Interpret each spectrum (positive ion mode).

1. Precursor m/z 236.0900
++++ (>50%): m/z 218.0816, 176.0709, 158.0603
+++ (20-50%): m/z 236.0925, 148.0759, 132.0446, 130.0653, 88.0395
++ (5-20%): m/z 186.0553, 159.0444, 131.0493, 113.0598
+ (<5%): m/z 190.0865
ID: By mass alone: 130.0653 C9H8N+, 113.0598 C6H9O2+, 88.0395 C3H6NO2+. Often a marker: 130.0653 (indole methylene); isomers are possible. RT = 4.6 min

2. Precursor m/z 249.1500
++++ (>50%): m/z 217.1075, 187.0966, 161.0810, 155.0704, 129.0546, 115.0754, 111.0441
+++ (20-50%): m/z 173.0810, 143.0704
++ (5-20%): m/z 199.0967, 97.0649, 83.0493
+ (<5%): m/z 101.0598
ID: By mass alone: 155.0704 C8H11O3+, 143.0704 C7H11O3+, 129.0546 C6H9O3+, 115.0754 C6H11O2+, 111.0441 C6H7O2+, 97.0649 C6H9O+, 83.0493 C5H7O+. RT = 4.8 min

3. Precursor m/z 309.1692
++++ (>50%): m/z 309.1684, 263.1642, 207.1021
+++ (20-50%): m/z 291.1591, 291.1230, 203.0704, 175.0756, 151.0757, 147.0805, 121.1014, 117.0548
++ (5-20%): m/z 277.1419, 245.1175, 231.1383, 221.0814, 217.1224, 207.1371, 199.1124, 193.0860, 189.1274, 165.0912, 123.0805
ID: Ion formula probably C17H25O5+. RT = 4.8 min.
Peak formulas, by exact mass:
- 117.0548 C5H9O3+
- 121.1014 C9H13+
- 123.0805 C8H11O+
- 147.0805 C10H11O+
- 151.0757 C9H11O2+
- 165.0912 C10H13O2+
- 175.0756 C11H11O2+
- 189.1274 C13H17O+
- 193.0860 C11H13O3+
- 199.1124 C14H15O+
- 207.1021 C12H15O3+
- 217.1224 C14H17O2+ loss of C3H8O3
- 221.0814 C12H13O4+ loss of C5H12O
- 231.1383 C15H19O2+ loss of C2H6O3
- 245.1175 C15H17O3+ loss of C2H8O2
- 263.1642 C16H23O3+ loss of CH2O2
- 291.1591 C17H23O4+ loss of H2O
- 309.1684 C17H25O5+ precursor

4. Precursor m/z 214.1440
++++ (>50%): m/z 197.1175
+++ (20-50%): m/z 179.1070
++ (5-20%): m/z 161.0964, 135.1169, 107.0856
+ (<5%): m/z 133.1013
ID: [M+NH4]+ of C11H16O3, probably Loliolide, CC1(C)CC(O)CC2(C)OC(=O)C=C12. RT = 4.9 min.
Peak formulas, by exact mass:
- 107.0856 C8H11+
- 133.1013 C10H13+ loss of CH7NO3
- 135.1169 C10H15+ loss of CH5NO3
- 161.0964 C11H13O+ loss of 2 H2O + NH3
- 179.1070 C11H15O2+ loss of H2O + NH3
- 197.1175 C11H17O3+ loss of NH3
Candidates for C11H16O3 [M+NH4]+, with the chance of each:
- Loliolide, CC1(C)CC(O)CC2(C)OC(=O)C=C12: 77%
- 8-hydroxy-5,5-dimethyl-4-oxatricyclo[5.2.1.02,6]decan-3-one, CC1(C)OC(=O)C2C3CC(O)C(C3)C21: 7%
- not listed: 16%

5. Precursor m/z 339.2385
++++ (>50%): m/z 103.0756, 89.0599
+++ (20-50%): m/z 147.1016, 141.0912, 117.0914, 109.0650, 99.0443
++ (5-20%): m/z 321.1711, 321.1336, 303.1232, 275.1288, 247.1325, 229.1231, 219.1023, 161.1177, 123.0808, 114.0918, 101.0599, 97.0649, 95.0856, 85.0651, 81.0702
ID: Likely formula C16H34O7 ([M+H]+, ion C16H35O7+). RT = 5.1 min.
Peak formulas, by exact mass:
- 81.0702 C6H9+
- 85.0651 C5H9O+
- 89.0599 C4H9O2+
- 95.0856 C7H11+
- 97.0649 C6H9O+
- 99.0443 C5H7O2+
- 101.0599 C5H9O2+
- 103.0756 C5H11O2+
- 109.0650 C7H9O+
- 117.0914 C6H13O2+
- 123.0808 C8H11O+
- 141.0912 C8H13O2+
- 147.1016 C7H15O3+
- 161.1177 C8H17O3+

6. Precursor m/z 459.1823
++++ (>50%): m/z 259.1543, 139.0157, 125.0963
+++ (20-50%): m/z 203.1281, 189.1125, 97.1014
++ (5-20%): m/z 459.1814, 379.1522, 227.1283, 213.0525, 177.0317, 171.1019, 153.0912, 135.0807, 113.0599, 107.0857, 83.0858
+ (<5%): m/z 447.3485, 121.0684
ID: By mass alone: 171.1019 C9H15O3+, 153.0912 C9H13O2+, 135.0807 C9H11O+, 125.0963 C8H13O+, 113.0599 C6H9O2+, 107.0857 C8H11+, 97.1014 C7H13+, 83.0858 C6H11+. RT = 5.2 min

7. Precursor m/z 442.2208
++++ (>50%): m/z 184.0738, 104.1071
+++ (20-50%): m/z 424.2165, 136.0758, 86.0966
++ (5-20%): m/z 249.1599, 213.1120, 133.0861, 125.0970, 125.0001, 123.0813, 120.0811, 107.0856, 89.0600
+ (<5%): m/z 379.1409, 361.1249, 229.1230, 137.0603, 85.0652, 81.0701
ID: Likely formula C18H36NO9P ([M+H]+, ion C18H37NO9P+). Likely class: Glycerophospholipids. RT = 5.2 min.
Peak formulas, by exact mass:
- 81.0701 C6H9+
- 85.0652 C5H9O+
- 86.0966 C5H12N+
- 89.0600 C4H9O2+
- 104.1071 C5H14NO+
- 107.0856 C8H11+
- 120.0811 C8H10N+
- 123.0813 C8H11O+
- 125.0001 C2H6O4P+
- 125.0970 C8H13O+
- 133.0861 C6H13O3+
- 136.0758 C8H10NO+
- 137.0603 C8H9O2+
- 184.0738 C5H15NO4P+
- 213.1120 C11H17O4+
- 229.1230 C15H17O2+

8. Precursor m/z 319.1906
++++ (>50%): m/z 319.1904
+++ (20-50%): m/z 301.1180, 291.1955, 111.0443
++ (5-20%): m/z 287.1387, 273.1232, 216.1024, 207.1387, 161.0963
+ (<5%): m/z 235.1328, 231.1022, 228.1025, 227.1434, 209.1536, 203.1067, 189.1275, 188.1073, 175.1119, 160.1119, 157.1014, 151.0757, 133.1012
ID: The ion is C19H27O4+. RT = 5.2 min.
Peak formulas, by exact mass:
- 111.0443 C6H7O2+
- 133.1012 C10H13+
- 151.0757 C9H11O2+
- 157.1014 C12H13+
- 161.0963 C11H13O+
- 175.1119 C12H15O+
- 189.1275 C13H17O+
- 203.1067 C13H15O2+
- 207.1387 C13H19O2+
- 209.1536 C13H21O2+
- 227.1434 C16H19O+ loss of C3H8O3
- 231.1022 C14H15O3+ loss of C5H12O
- 235.1328 C14H19O3+ loss of C5H8O
- 291.1955 C18H27O3+ loss of CO
- 319.1904 C19H27O4+ precursor

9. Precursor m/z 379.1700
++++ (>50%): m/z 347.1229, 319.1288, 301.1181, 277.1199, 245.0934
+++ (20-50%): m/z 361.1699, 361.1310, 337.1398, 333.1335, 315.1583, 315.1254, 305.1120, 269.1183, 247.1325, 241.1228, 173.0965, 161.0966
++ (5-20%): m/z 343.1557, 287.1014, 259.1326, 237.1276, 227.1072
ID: Unknown. RT = 5.2 min

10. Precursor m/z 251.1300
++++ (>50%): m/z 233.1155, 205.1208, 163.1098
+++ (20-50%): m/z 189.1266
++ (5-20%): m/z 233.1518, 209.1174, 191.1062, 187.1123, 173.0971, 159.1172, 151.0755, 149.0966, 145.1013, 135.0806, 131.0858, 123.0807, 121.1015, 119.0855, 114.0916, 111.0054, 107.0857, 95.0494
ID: By mass alone: 159.1172 C12H15+, 149.0966 C10H13O+, 145.1013 C11H13+, 131.0858 C10H11+, 123.0807 C8H11O+, 121.1015 C9H13+, 119.0855 C9H11+, 107.0857 C8H11+. RT = 5.2 min

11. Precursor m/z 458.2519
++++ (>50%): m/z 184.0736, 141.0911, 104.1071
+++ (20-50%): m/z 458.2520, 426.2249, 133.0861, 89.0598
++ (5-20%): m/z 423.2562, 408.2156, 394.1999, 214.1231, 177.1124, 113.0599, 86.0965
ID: Tentative formulas, best first: C24H37NNaO6+ (score 0.17, explains 95%). Precursor loses CH4O to 426.2249. By mass alone: 141.0911 C8H13O2+, 133.0861 C6H13O3+, 113.0599 C6H9O2+, 104.1071 C5H14NO+, 89.0598 C4H9O2+, 86.0965 C5H12N+. Often a marker: 133.0861 (polyethylene glycol unit), 104.1071 (choline), 89.0598 (polyethylene glycol unit); isomers are possible. RT = 5.3 min

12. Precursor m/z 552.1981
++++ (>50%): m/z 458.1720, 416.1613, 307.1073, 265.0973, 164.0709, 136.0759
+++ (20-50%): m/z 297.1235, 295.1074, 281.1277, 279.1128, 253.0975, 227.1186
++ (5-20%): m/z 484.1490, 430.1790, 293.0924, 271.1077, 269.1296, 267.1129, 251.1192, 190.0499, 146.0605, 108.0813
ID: Tentative formulas, best first: C28H30N3O9+ (score 0.16, explains 93%). By mass alone: 136.0759 C8H10NO+, 108.0813 C7H10N+. Often a marker: 136.0759 (tyrosine immonium); isomers are possible. RT = 5.3 min

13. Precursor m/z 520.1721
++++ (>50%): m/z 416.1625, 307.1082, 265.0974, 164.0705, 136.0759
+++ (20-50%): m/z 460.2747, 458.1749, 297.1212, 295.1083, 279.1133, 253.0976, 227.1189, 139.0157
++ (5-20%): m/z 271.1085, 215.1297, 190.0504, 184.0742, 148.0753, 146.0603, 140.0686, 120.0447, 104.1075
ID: By mass alone: 136.0759 C8H10NO+, 104.1075 C5H14NO+. Often a marker: 136.0759 (tyrosine immonium); isomers are possible. RT = 5.3 min

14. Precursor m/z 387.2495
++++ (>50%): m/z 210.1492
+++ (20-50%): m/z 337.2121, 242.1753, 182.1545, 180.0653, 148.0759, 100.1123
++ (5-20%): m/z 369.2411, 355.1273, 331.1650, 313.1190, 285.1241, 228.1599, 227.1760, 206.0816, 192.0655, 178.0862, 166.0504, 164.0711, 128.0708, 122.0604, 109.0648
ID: Likely formula C19H34N2O6 ([M+H]+, ion C19H35N2O6+). This scan alone may not settle the call. RT = 5.4 min.
Peak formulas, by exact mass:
- 100.1123 C6H14N+
- 109.0648 C7H9O+
- 122.0604 C7H8NO+
- 128.0708 C6H10NO2+
- 148.0759 C9H10NO+
- 164.0711 C9H10NO2+
- 166.0504 C8H8NO3+
- 178.0862 C10H12NO2+
- 180.0653 C9H10NO3+
- 182.1545 C11H20NO+
- 192.0655 C10H10NO3+
- 206.0816 C11H12NO3+
- 210.1492 C12H20NO2+
- 227.1760 C12H23N2O2+
- 228.1599 C12H22NO3+
- 242.1753 C13H24NO3+
- 337.2121 C18H29N2O4+ loss of CH6O2

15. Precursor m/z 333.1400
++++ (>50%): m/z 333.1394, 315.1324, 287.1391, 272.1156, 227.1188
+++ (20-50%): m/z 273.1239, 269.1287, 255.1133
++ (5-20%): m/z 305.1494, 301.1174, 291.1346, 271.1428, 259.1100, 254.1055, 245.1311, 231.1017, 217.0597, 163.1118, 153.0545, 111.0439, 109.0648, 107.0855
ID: By mass alone: 153.0545 C8H9O3+, 111.0439 C6H7O2+, 109.0648 C7H9O+, 107.0855 C8H11+. RT = 5.4 min

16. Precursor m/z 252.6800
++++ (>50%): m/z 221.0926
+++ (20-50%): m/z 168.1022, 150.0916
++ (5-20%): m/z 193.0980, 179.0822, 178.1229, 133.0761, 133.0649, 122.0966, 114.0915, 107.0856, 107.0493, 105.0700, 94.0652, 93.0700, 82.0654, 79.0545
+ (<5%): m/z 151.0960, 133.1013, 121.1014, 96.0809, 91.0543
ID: No confident match or formula. RT = 5.5 min

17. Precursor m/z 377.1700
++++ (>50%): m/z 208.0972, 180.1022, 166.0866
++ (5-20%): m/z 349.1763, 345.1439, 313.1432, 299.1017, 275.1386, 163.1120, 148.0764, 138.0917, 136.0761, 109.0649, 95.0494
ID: Tentative formulas, best first: C19H25N2O6+ (score 0.11, explains 90%). By mass alone: 166.0866 C9H12NO2+, 163.1120 C11H15O+, 138.0917 C8H12NO+, 136.0761 C8H10NO+, 109.0649 C7H9O+, 95.0494 C6H7O+. RT = 5.5 min

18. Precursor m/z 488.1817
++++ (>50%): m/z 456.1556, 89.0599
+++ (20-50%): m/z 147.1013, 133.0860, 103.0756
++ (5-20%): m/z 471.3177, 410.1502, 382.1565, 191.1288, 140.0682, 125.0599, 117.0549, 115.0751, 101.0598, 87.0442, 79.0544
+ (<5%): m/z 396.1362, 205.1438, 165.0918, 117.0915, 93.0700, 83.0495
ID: Tentative formulas, best first: C27H26N3O6+ (score 0.53, explains 88%). If right, neutral C27H25N3O6, [M+H]+. Assuming C27H26N3O6+: fragments: 456.1556 C26H22N3O5+, 410.1502 C25H20N3O3+, 165.0918 C10H13O2+, 147.1013 C7H15O3+, 125.0599 C7H9O2+, 117.0915 C6H13O2+, 117.0549 C5H9O3+, 115.0751 C6H11O2+, 103.0756 C5H11O2+, 101.0598 C5H9O2+, 93.0700 C7H9+, 87.0442 C4H7O2+, 83.0495 C5H7O+, 79.0544 C6H7+. Precursor loses CH4O to 456.1556. RT = 5.5 min

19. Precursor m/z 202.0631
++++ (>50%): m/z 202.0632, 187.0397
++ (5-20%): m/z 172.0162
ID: Likely formula C9H12ClNO2 ([M+H]+, ion C9H13ClNO2+). RT = 5.6 min.
Peak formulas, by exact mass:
- 172.0162 C7H7ClNO2+ loss of C2H6
- 187.0397 C8H10ClNO2+•
- 202.0632 C9H13ClNO2+ precursor

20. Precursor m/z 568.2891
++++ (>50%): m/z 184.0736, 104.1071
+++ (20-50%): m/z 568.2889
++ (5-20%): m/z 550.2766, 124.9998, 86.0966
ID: Tentative formulas, best first: C25H47NO11P+ (score 0.75, explains 87%); C27H47KNO9+ (score 0.13, explains 87%); C30H43NNaO8+ (score 0.11, explains 90%). Assuming C25H47NO11P+: assigned ions: 550.2766 C25H45NO10P+, 184.0736 C5H15NO4P+, 124.9998 C2H6O4P+, 104.1071 C5H14NO+, 86.0966 C5H12N+. RT = 5.7 min

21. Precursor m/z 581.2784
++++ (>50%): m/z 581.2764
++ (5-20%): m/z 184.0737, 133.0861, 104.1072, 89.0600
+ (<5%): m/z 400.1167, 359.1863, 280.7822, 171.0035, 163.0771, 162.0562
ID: By mass alone: 133.0861 C6H13O3+, 104.1072 C5H14NO+, 89.0600 C4H9O2+. Often a marker: 133.0861 (polyethylene glycol unit), 104.1072 (choline), 89.0600 (polyethylene glycol unit); isomers are possible. RT = 5.8 min

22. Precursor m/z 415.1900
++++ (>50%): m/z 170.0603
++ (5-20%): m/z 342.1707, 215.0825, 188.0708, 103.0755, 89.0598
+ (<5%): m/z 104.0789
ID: Tentative formulas, best first: C19H31N2O6S+ (score 0.62, explains 80%). If right, neutral C19H30N2O6S, [M+H]+. Assuming C19H31N2O6S+: fragment formulas: 215.0825 C12H11N2O2+, 188.0708 C11H10NO2+, 170.0603 C11H8NO+, 103.0755 C5H11O2+, 89.0598 C4H9O2+. RT = 5.8 min

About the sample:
Species: Pseudo-nitzschia hasleana
Acquired on: Q-Exactive
Preparation in this study: Solid phase extraction (PPL) of water, eluted with methanol; reverse phase C18 LC-MS, Q Exactive, positive electrospray.
This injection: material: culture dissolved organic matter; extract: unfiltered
Title: Pseudonitzschia Metabolomes
Repository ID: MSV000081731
